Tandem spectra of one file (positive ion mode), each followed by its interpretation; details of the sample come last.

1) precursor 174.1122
Abundant (>30%):
86.096 [C5H12N+ (loss of C3H4O3)], 128.107 [C7H14NO+ (loss of CH2O2)]
Less abundant (10-30%):
132.102 [C6H14NO2+ (loss of C2H2O)]
Low abundance (<10%):
69.070 [C5H9+ (loss of C3H7NO3)], 84.960, 87.100
ID: Tentatively N-acetyl-l-leucine, CC(=O)NC(CC(C)C)C(=O)O or a related isomer (C8H15NO3, [M+H]+). Likely class: Carboxylic acids and derivatives. It comes off at 121 s.
Chance of each structure for C8H15NO3 [M+H]+: 0.63 N-acetyl-l-leucine, CC(=O)NC(CC(C)C)C(=O)O; 0.06 N-Acetyl-allo-isoleucine, CCC(C)C(NC(C)=O)C(=O)O; 0.06 N-acetyl-d-norleucine, CCCCC(NC(C)=O)C(=O)O; 0.25 not listed

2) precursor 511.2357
Abundant (>30%):
349.183 [C14H30NaO8+ (loss of C6H10O5)], 511.236 [C20H40NaO13+ (precursor)]
Low abundance (<10%):
185.092, 350.187
ID: C20H40NaO13+; most likely C20H40O13 as [M+Na]+. No structure assigned. Likely class: Organooxygen compounds. This ion alone may not settle the call. It comes off at 120 s.

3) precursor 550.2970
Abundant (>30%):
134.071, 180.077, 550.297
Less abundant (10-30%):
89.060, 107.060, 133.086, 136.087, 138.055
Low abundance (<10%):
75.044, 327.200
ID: Ranked ion formulas (unconfirmed): C24H44N3O11+ 0.78. If right, neutral C24H43N3O11, [M+H]+. Assuming C24H44N3O11+: main product ions: 180.077 C8H10N3O2+, 138.055 C7H8NO2+, 136.087 C7H10N3+, 134.071 C7H8N3+, 107.060 C6H7N2+, 89.060 C4H9O2+, 75.044 C3H7O2+. It comes off at 120 s.

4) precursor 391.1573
Abundant (>30%):
149.023 [C8H5O3+], 303.141 [C12H24NaO7+ (loss of C3H4O3)], 391.156 [C15H28NaO10+ (precursor)]
Less abundant (10-30%):
71.086 [C5H11+], 127.037 [C4H8NaO3+], 230.138, 307.164, 345.152 [C14H26NaO8+ (loss of CH2O2)], 355.186
Low abundance (<10%):
57.070 [C4H9+]
ID: Ion formula probably C15H28NaO10+. This ion alone may not settle the call. It comes off at 117 s.

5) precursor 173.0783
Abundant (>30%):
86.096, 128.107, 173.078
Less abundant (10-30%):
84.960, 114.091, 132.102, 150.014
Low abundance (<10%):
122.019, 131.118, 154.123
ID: Unassigned. It comes off at 118 s.

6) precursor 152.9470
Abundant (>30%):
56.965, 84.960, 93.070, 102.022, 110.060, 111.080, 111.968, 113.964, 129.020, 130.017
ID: Unknown. It comes off at 120 s.

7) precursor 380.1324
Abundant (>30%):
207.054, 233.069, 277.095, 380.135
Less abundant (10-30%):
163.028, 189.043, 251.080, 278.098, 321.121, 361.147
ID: No confident match or formula. It comes off at 121 s.

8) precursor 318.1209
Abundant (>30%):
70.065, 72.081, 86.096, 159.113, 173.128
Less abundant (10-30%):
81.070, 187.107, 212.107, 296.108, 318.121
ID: Small ions: 173.128 C8H17N2O2+, 159.113 C7H15N2O2+, 86.096 C5H12N+, 81.070 C6H9+, 72.081 C4H10N+, 70.065 C4H8N+. Possible markers: 86.096 (leucine or isoleucine immonium), 70.065 (proline immonium). It comes off at 119 s.

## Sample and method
Organism or sample type: Homo sapiens
MS platform: Q Exactive
Study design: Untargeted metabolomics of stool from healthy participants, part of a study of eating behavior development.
Material: stool
Clinical group: healthy
Method: C18 RP-UHPLC, Q Exactive, positive mode
Extract: ethanol-water (9:1)
Data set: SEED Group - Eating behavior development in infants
